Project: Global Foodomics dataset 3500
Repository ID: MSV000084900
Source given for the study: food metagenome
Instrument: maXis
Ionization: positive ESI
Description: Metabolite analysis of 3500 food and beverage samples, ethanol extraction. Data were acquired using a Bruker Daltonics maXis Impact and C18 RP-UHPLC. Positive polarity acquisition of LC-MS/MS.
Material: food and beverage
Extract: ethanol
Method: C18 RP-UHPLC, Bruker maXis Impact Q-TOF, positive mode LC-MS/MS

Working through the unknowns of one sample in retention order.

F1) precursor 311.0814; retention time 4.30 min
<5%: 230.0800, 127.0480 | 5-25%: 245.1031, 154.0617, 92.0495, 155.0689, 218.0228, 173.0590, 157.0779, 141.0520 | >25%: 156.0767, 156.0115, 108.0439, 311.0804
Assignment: Likely Sulfadimethoxine, COc1cc(NS(=O)(=O)c2ccc(N)cc2)nc(OC)n1 (C12H14N4O4S, [M+H]+).
Peak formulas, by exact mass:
  92.0495 = C6H6N+ (piece *c1ccc(N)cc1)
  108.0439 = C6H6NO+
  154.0617 = C6H8N3O2+ (piece *Nc1cc(OC)nc(OC)n1)
  156.0115 = C6H6NO2S+ (piece *S(=O)(=O)c1ccc(N)cc1)
  156.0767 = C6H10N3O2+ (piece *Nc1cc(OC)nc(OC)n1)
  218.0228 = C6H8N3O4S+ (piece *S(=O)(=O)Nc1cc(OC)nc(OC)n1)
  245.1031 = C12H13N4O2+ loss of H2O2S
  311.0804 = C12H15N4O4S+ (precursor)
Ranked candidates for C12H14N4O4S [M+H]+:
  Sulfadimethoxine, COc1cc(NS(=O)(=O)c2ccc(N)cc2)nc(OC)n1: 0.79
  sulphamoprine, COc1cc(OC)nc(NS(=O)(=O)c2ccc(N)cc2)n1: 0.09
  Sulfadoxine, COc1ncnc(NS(=O)(=O)c2ccc(N)cc2)c1OC: 0.05
  something else: 0.07

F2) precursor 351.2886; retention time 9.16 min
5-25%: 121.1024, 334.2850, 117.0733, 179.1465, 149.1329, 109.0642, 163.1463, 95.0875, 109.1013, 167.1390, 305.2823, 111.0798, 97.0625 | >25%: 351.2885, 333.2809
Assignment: Best ion formula, uncertain: C22H39O3+.

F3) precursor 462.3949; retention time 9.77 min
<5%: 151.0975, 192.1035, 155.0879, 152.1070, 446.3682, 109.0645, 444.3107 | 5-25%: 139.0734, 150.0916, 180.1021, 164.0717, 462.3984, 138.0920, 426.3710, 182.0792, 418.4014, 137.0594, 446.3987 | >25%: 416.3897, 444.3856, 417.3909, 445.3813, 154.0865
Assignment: The ion is C29H52NO3+. This scan alone may not settle the call.
Peak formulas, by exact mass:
  137.0594 = C8H9O2+
  138.0920 = C8H12NO+
  150.0916 = C9H12NO+
  154.0865 = C8H12NO2+
  180.1021 = C10H14NO2+
  416.3897 = C28H50NO+ loss of CH2O2
  426.3710 = C29H48NO+ loss of 2 H2O
  462.3984 = C29H52NO3+ (precursor)

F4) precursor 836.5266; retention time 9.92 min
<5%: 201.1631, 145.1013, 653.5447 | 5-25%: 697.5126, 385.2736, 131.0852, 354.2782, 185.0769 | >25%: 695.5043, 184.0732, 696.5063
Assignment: Best ion formula, uncertain: C49H75NO8P+. Likely class: Glycerophospholipids.
Peak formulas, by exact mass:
  131.0852 = C10H11+
  354.2782 = C24H36NO+
  385.2736 = C25H37O3+
  695.5043 = C47H67O4+ loss of C2H8NO4P

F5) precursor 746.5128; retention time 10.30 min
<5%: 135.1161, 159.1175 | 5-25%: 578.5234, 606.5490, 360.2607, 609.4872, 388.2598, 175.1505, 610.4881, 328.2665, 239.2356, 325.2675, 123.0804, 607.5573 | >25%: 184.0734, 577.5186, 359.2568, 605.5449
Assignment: Best ion formula, uncertain: C43H73NO7P+. This scan alone may not settle the call.
Peak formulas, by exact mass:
  123.0804 = C8H11O+
  135.1161 = C10H15+
  159.1175 = C12H15+
  239.2356 = C16H31O+
  359.2568 = C23H35O3+
  388.2598 = C20H39NO4P+
  577.5186 = C37H69O4+ loss of C6H4NO3P

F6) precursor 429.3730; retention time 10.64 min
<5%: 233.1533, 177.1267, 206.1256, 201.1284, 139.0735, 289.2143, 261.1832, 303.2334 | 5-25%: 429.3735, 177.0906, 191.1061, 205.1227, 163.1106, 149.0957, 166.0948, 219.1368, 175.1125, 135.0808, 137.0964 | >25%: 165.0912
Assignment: Likely formula C29H48O2 ([M+H]+, ion C29H49O2+). Likely class: Prenol lipids.
Peak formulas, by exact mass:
  135.0808 = C9H11O+
  137.0964 = C9H13O+
  149.0957 = C10H13O+
  163.1106 = C11H15O+
  165.0912 = C10H13O2+
  177.0906 = C11H13O2+
  177.1267 = C12H17O+
  191.1061 = C12H15O2+
  205.1227 = C13H17O2+
  219.1368 = C14H19O2+
  233.1533 = C15H21O2+ loss of C14H28
  429.3735 = C29H49O2+ (precursor)
Ranked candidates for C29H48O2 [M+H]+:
  C=C(C)CCCC(C)CCCC(C)CCCC1(C)CCc2c(C)c(O)c(C)c(C)c2O1: 0.30
  C=C(C)C(CCC(C)CCCC(C)C)CCC1(C)CCc2c(C)c(O)c(C)c(C)c2O1: 0.03
  something else: 0.67

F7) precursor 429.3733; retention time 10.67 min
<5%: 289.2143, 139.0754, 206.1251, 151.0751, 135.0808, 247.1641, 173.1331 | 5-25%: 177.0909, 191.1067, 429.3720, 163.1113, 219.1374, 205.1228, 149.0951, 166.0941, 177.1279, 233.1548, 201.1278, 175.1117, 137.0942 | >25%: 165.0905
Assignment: Likely formula C29H48O2 ([M+H]+, ion C29H49O2+). Likely class: Prenol lipids.
Peak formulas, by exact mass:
  139.0754 = C8H11O2+
  149.0951 = C10H13O+
  163.1113 = C11H15O+
  165.0905 = C10H13O2+
  175.1117 = C12H15O+
  177.0909 = C11H13O2+
  177.1279 = C12H17O+
  191.1067 = C12H15O2+
  201.1278 = C14H17O+
  205.1228 = C13H17O2+
  219.1374 = C14H19O2+
  289.2143 = C19H29O2+ loss of C10H20
  429.3720 = C29H49O2+ (precursor)
Ranked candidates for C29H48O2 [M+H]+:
  C=C(C)CCCC(C)CCCC(C)CCCC1(C)CCc2c(C)c(O)c(C)c(C)c2O1: 0.30
  C=C(C)C(CCC(C)CCCC(C)C)CCC1(C)CCc2c(C)c(O)c(C)c(C)c2O1: 0.03
  something else: 0.67

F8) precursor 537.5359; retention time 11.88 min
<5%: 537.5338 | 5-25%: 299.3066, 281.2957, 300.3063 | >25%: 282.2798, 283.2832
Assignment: Tentatively N-[2-(hexadecanoylamino)ethyl]hexadecanamide, CCCCCCCCCCCCCCCC(=O)NCCNC(=O)CCCCCCCCCCCCCCC or a related isomer (C34H68N2O2, [M+H]+). Likely class: Fatty Acyls.
Peak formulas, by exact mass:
  281.2957 = C18H37N2+
  282.2798 = C18H36NO+
  299.3066 = C18H39N2O+
  537.5338 = C34H69N2O2+ (precursor)
Ranked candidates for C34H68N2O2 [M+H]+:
  N-[2-(hexadecanoylamino)ethyl]hexadecanamide, CCCCCCCCCCCCCCCC(=O)NCCNC(=O)CCCCCCCCCCCCCCC: 0.68
  something else: 0.32

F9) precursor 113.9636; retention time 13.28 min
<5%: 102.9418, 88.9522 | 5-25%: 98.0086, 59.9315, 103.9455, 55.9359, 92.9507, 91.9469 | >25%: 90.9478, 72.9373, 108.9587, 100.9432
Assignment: Reads as inorganic or metal-containing ion.

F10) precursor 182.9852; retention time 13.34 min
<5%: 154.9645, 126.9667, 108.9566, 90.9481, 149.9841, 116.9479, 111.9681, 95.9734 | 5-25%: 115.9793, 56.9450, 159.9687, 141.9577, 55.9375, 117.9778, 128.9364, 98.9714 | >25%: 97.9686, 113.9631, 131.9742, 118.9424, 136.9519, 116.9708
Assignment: Reads as inorganic or metal-containing ion.
